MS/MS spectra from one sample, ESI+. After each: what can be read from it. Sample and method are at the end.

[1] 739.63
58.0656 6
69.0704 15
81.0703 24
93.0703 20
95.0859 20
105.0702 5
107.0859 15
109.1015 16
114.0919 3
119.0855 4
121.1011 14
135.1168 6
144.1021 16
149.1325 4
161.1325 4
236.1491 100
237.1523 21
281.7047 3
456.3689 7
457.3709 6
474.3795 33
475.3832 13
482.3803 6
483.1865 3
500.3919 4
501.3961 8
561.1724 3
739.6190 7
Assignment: By mass alone: 144.1021 C7H14NO2+, 135.1168 C10H15+, 109.1015 C8H13+, 107.0859 C8H11+, 105.0702 C8H9+, 95.0859 C7H11+, 93.0703 C7H9+, 81.0703 C6H9+, 69.0704 C5H9+, 58.0656 C3H8N+. It comes off at 653 s.

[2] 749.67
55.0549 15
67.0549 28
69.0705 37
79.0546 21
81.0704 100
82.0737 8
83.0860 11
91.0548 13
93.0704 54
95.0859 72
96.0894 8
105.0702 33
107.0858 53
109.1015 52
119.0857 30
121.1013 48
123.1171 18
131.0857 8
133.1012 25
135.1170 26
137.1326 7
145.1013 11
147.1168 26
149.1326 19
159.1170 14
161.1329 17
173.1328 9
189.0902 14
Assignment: By mass alone: 173.1328 C13H17+, 161.1329 C12H17+, 159.1170 C12H15+, 149.1326 C11H17+, 147.1168 C11H15+, 145.1013 C11H13+, 137.1326 C10H17+, 135.1170 C10H15+, 133.1012 C10H13+, 131.0857 C10H11+, 123.1171 C9H15+, 119.0857 C9H11+, 109.1015 C8H13+, 107.0858 C8H11+, 105.0702 C8H9+, 95.0859 C7H11+, 93.0704 C7H9+, 91.0548 C7H7+, 83.0860 C6H11+, 81.0704 C6H9+, 79.0546 C6H7+. It comes off at 635 s.

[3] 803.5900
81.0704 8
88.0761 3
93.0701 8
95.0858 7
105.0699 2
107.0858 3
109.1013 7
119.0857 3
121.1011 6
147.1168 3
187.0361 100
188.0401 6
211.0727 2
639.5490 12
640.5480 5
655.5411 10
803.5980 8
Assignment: By mass alone: 109.1013 C8H13+, 95.0858 C7H11+, 93.0701 C7H9+, 81.0704 C6H9+. It comes off at 654 s.

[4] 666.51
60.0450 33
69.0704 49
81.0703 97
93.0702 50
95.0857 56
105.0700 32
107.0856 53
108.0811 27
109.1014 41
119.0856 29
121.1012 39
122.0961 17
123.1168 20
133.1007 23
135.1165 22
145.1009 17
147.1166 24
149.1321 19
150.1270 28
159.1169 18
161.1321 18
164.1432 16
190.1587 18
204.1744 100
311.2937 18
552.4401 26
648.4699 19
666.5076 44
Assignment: By mass alone: 164.1432 C11H18N+, 159.1169 C12H15+, 147.1166 C11H15+, 145.1009 C11H13+, 123.1168 C9H15+, 122.0961 C8H12N+, 119.0856 C9H11+, 109.1014 C8H13+, 108.0811 C7H10N+, 107.0856 C8H11+, 105.0700 C8H9+, 95.0857 C7H11+, 93.0702 C7H9+, 81.0703 C6H9+, 69.0704 C5H9+. It comes off at 639 s.

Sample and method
Sample origin: Euphorbiaceae
Acquired on: Q-Exactive Plus
Preparation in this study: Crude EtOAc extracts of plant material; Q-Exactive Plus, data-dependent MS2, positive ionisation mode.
Extract: ethyl acetate
Material: plant crude extract
Setting: New Caledonia
Method: Q-Exactive Plus, ddMS2, positive mode
Project: New Caledonian Euphorbiaceae part1
Keywords: euphorbiaceae, new-caledonia
